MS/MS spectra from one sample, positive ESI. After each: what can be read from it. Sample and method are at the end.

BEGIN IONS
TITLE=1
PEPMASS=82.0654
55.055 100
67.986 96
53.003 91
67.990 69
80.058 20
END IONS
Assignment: Losses from the precursor: HCN to 55.055. Small ions: 55.055 C4H7+. The spectrum may be mixed. Retention time: 666 s. CE 30.

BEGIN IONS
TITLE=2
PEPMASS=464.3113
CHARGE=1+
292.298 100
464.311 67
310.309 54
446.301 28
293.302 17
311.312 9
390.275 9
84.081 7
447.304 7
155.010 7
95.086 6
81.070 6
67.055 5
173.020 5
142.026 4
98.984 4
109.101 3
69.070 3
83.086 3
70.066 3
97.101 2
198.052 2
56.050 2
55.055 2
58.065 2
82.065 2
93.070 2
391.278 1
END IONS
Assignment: Composition C23H47NO6P+; not identified further. Retention time: 667 s. CE 30.

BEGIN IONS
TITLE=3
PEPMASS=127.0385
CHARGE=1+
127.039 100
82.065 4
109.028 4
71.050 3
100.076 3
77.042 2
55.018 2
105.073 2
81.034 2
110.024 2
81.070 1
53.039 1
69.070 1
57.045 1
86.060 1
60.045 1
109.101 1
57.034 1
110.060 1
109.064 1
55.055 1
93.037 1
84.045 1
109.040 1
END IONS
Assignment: Composition C6H7O3+; not identified further. Retention time: 667 s. CE 30.

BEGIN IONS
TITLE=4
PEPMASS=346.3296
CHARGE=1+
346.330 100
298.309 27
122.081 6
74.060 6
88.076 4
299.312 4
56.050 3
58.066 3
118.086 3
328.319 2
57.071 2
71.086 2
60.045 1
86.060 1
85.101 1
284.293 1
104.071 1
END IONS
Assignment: Composition C20H44NO3+; not identified further. Retention time: 668 s. CE 30.

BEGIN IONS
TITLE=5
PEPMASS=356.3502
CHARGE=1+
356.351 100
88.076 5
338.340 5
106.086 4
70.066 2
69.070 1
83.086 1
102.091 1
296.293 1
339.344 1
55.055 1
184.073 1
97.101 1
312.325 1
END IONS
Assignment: [M+H]+ of C22H45NO2; probably n-oleyldiethanolamine, CCCCCCCCC=CCCCCCCCCN(CCO)CCO or a near isomer. Confidence 0.71. Retention time: 671 s. CE 30.
Ranked candidates for C22H45NO2 [M+H]+: 71% n-oleyldiethanolamine, CCCCCCCCC=CCCCCCCCCN(CCO)CCO; 29% something else
Peak formulas, by exact mass: 356.351 = C22H46NO2+ (precursor); 312.325 = C20H42NO+; 106.086 = C4H12NO2+; 102.091 = C5H12NO+; 97.101 = C7H13+; 88.076 = C4H10NO+; 83.086 = C6H11+; 70.066 = C4H8N+; 69.070 = C5H9+; 55.055 = C4H7+

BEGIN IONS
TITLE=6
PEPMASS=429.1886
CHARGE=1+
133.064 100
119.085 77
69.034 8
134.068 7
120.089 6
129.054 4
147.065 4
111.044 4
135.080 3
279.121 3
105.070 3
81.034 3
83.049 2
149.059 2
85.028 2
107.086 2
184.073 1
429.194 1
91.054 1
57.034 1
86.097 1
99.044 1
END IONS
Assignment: Tentative composition C24H29O7+. Confidence 0.88. Retention time: 672 s. CE 30.
Peak formulas, by exact mass: 429.194 = C24H29O7+ (precursor); 133.064 = C9H9O+; 129.054 = C6H9O3+; 119.085 = C9H11+; 69.034 = C4H5O+

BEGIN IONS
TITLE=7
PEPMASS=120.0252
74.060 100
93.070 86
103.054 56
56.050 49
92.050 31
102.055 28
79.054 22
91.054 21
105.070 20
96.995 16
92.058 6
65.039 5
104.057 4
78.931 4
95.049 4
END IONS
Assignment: No annotation. Retention time: 672 s. CE 30.

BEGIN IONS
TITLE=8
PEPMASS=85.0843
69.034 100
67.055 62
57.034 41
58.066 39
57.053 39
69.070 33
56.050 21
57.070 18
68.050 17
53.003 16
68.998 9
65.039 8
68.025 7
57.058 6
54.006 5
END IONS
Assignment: Losses from the precursor: C2H4 to 57.053. The spectrum may be mixed. Retention time: 681 s. CE 30.

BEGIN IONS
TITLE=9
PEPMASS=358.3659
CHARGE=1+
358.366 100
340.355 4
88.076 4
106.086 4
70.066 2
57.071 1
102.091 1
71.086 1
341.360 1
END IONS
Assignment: Composition C22H48NO2+; not identified further. Confidence 1.00. Retention time: 685 s. CE 30.
Peak formulas, by exact mass: 358.366 = C22H48NO2+ (precursor); 71.086 = C5H11+; 57.071 = C4H9+

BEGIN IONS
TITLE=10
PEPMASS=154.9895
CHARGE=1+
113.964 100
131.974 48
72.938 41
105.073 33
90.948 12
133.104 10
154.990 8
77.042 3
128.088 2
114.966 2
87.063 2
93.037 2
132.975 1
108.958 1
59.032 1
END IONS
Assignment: Reads as inorganic or metal-containing ion. Confidence 0.80. Retention time: 689 s. CE 30.

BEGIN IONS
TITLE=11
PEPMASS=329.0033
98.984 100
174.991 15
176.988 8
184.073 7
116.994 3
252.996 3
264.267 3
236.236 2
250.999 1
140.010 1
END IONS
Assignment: Tentative composition C9H19Cl3O4P+. The selected precursor is its M+2 isotope peak. Retention time: 691 s. CE 30.

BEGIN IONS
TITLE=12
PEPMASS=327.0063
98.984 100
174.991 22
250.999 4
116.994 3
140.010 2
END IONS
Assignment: Tentative composition C9H19Cl3O4P+. Retention time: 691 s. CE 30.

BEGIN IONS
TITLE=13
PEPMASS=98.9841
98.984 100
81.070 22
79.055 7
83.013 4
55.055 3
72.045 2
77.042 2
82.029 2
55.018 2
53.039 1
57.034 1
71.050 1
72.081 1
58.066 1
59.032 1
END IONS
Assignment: Composition H4O4P+; not identified further. May be an in-source fragment. The spectrum may be mixed. Retention time: 692 s. CE 30.

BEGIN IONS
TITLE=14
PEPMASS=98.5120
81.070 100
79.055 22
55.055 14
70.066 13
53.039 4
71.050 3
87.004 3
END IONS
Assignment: Unknown. The spectrum may be mixed. Retention time: 694 s. CE 30.

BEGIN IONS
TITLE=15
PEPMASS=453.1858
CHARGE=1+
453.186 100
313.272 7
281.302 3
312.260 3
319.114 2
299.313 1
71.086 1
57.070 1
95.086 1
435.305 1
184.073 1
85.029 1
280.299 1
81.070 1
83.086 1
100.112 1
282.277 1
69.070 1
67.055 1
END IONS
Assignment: Composition C24H30NaO7+; not identified further. Another ion of the same compound would help confirm this. Retention time: 695 s. CE 30.

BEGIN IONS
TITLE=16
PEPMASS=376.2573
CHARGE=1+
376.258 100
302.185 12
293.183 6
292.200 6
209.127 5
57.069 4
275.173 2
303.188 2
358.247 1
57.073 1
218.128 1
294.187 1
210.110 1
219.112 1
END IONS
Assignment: Composition C21H34N3O3+; not identified further. Retention time: 695 s. CE 30.

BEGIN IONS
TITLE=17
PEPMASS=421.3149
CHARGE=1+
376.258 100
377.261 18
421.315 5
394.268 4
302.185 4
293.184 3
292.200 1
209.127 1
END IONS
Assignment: Losses from the precursor: C2H7N to 376.258. Formula candidates: C23H41N4O3+ (50% of fragment height). Retention time: 695 s. CE 30.

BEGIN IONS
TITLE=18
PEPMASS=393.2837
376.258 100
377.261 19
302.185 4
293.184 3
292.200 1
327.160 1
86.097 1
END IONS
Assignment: [M+NH4]+ of C21H33N3O3; best candidate, uncertain: CC(C)(C)C(=O)Nc1cc(NC(=O)C(C)(C)C)cc(NC(=O)C(C)(C)C)c1. Likely class: Benzene and substituted derivatives. Confidence 0.66. Retention time: 696 s. CE 30.
Ranked candidates for C21H33N3O3 [M+NH4]+: 66% CC(C)(C)C(=O)Nc1cc(NC(=O)C(C)(C)C)cc(NC(=O)C(C)(C)C)c1; 5% N-[3,5-bis(2-methylbutanoylamino)phenyl]-2-methylbutanamide, CCC(C)C(=O)Nc1cc(NC(=O)C(C)CC)cc(NC(=O)C(C)CC)c1; 29% something else
Peak formulas, by exact mass: 376.258 = C21H34N3O3+

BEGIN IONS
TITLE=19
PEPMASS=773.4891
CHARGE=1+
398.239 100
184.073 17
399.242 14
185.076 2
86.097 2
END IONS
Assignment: [2M+Na]+ of C21H33N3O3; best candidate, uncertain: CC(C)(C)C(=O)Nc1cc(NC(=O)C(C)(C)C)cc(NC(=O)C(C)(C)C)c1. Likely class: Benzene and substituted derivatives. Another ion of the same compound would help confirm this. Confidence 0.61. Retention time: 696 s. CE 30.
Peak formulas, by exact mass: 398.239 = C18H32N5O5+; 184.073 = C10H11NNaO+

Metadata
Source: Homo sapiens
Time: 72 h pyruvate deprivation
Method: positive mode, HSS T3 reversed phase
Strain: RKO
Material: colorectal cancer cells
Treatment: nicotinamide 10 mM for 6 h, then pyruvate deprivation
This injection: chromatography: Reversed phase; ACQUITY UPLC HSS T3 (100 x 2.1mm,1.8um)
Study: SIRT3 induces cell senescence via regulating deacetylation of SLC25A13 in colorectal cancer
